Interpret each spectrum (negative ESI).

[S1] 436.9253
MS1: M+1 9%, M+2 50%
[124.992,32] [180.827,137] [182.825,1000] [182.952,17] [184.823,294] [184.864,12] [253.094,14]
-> Likely inorganic or metal-containing ion. tR 0.5 min.

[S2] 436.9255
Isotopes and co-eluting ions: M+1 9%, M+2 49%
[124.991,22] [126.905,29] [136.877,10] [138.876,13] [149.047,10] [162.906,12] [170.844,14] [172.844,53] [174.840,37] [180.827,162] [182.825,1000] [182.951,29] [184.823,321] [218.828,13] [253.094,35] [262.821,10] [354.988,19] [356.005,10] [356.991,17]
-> Likely inorganic or metal-containing ion. tR 0.5 min.

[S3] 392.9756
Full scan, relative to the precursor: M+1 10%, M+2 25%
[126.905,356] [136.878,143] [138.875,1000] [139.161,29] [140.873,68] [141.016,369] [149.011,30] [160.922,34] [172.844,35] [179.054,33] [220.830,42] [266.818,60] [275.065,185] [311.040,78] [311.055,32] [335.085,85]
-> Likely inorganic or metal-containing ion. tR 0.5 min.

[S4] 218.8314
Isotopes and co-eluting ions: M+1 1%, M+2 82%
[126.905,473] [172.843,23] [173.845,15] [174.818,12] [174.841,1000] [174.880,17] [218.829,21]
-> Likely inorganic or metal-containing ion. tR 0.5 min.

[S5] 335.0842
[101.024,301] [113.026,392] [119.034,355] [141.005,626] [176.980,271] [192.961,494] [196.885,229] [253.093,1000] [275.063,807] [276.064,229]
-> Losses from the precursor: C2H4O2 to 275.063. Formula candidates: C10H15N4O9-, score 0.22. The spectrum may be mixed. tR 0.6 min.

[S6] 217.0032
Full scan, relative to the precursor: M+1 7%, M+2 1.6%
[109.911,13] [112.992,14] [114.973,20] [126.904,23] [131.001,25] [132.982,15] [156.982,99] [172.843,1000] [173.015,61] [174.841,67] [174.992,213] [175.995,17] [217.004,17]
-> Likely inorganic or metal-containing ion. A better scan would help confirm this. tR 0.6 min.

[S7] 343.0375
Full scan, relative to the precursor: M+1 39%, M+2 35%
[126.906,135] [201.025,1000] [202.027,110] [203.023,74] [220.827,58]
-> No annotation. tR 0.6 min.

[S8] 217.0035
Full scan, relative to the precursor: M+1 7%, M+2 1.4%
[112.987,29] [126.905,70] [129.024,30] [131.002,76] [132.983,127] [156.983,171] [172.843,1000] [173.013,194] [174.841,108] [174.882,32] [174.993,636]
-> Likely inorganic or metal-containing ion. A better scan would help confirm this. tR 0.6 min.

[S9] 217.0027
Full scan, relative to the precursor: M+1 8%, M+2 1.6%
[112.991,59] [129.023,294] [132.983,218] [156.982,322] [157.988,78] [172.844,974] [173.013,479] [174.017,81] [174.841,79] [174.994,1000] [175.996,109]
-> Likely inorganic or metal-containing ion. A better scan would help confirm this. tR 0.7 min.

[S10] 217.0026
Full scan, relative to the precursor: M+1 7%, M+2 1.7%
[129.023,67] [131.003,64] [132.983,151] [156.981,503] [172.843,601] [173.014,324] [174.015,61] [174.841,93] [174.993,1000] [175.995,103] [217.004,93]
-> Likely inorganic or metal-containing ion. A better scan would help confirm this. tR 0.7 min.

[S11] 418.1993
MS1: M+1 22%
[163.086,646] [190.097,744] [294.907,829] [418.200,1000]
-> C22H24N7O2-; most likely C22H25N7O2 as [M-H]-. No structure assigned. A better scan would help confirm this. tR 5.2 min.
Possible structures for C22H25N7O2 [M-H]- (probability): 0.13 Cc1n[nH]c(C)c1Cc1c(C(=O)N2CCC(c3ccnc4ccnn34)CC2)noc1C | 0.06 Cn1cc(-c2[nH]c3cc(NC(=O)C(N)C4CCCCC4)cc4c3c2C=NNC4=O)cn1 | 0.81 none of these
Annotated peaks: 163.086 C7H9N5-• | 190.097 C8H10N6-• | 418.200 C22H24N7O2- precursor

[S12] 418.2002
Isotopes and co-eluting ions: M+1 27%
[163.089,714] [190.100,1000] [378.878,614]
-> Composition C22H24N7O2-; not identified further. A better scan would help confirm this. tR 5.2 min.

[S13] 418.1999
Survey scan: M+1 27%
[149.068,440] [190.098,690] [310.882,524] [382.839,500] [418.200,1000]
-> Best ion formula, uncertain: C22H24N7O2-. A better scan would help confirm this. tR 5.3 min.

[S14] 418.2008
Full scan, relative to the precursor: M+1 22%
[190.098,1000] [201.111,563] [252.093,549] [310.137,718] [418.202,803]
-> Best ion formula, uncertain: C22H24N7O2-. A better scan would help confirm this. tR 5.3 min.
Annotated peaks: 190.098 C10H12N3O- | 201.111 C6H13N6O2- | 418.202 C22H24N7O2- precursor

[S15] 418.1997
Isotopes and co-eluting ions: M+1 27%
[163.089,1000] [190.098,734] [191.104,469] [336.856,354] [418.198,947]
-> Composition C22H24N7O2-; not identified further. A better scan would help confirm this. tR 5.3 min.

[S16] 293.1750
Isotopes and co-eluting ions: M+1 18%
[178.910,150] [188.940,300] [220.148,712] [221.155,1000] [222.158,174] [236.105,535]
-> [M-H]- of C17H26O4; a weak lead is CC(C)(C)C1=CC(O)(CCC(=O)O)C=C(C(C)(C)C)C1=O or something close to it. tR 5.3 min.
Possible structures for C17H26O4 [M-H]- (probability): 0.43 CC(C)(C)C1=CC(O)(CCC(=O)O)C=C(C(C)(C)C)C1=O | 0.10 2-(3,5-ditert-butyl-4-hydroxyphenoxy)propanoic acid, CC(Oc1cc(C(C)(C)C)c(O)c(C(C)(C)C)c1)C(=O)O | 0.47 none of these
Annotated peaks: 220.148 C14H20O2-• | 221.155 C14H21O2- (C3H4O2 lost) | 236.105 C13H16O4-•

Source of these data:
Source: Asparagopsis taxiformis
Mass spectrometer: Bruker timsTOF
Run details: time: Summer; sampling year: 2023; material: gametophyte thalli; month: 6
Dataset: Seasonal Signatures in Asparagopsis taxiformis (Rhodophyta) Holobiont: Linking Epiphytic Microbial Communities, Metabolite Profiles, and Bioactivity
